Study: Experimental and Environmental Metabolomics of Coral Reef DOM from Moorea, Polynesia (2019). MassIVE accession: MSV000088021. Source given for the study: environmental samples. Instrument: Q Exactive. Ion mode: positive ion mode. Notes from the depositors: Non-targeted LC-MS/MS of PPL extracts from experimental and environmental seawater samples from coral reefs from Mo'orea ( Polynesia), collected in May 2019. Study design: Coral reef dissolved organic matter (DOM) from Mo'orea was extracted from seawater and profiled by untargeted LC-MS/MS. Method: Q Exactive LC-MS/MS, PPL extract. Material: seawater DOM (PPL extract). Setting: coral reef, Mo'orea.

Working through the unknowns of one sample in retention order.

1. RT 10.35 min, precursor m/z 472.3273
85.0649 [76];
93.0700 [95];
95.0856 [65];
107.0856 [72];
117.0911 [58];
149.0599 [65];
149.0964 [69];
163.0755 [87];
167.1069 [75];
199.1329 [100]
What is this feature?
Tentative composition C25H46NO7+. Estimated probability 0.56.
Annotated peaks: 199.1329 C11H19O3+ | 167.1069 C10H15O2+ | 163.0755 C10H11O2+ | 149.0964 C10H13O+ | 149.0599 C9H9O2+ | 117.0911 C6H13O2+ | 107.0856 C8H11+ | 95.0856 C7H11+ | 93.0700 C7H9+ | 85.0649 C5H9O+

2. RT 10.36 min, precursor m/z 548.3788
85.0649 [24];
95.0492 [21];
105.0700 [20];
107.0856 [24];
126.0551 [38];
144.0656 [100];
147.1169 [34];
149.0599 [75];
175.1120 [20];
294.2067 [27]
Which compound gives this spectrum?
The ion is C28H54NO9+. A better scan would help confirm this. Estimated probability 0.96.
Annotated peaks: 294.2067 C17H28NO3+ | 175.1120 C12H15O+ | 149.0599 C9H9O2+ | 147.1169 C11H15+ | 107.0856 C8H11+ | 105.0700 C8H9+ | 95.0492 C6H7O+ | 85.0649 C5H9O+

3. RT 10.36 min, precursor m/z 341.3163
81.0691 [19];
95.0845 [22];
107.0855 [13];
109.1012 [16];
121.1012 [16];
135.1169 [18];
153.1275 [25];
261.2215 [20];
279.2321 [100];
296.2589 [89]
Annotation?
Tentative composition C20H41N2O2+. Another ion of the same compound would help confirm this. Estimated probability 0.58.
Annotated peaks: 296.2589 C18H34NO2+ | 153.1275 C10H17O+ | 135.1169 C10H15+ | 109.1012 C8H13+ | 107.0855 C8H11+ | 81.0691 C6H9+
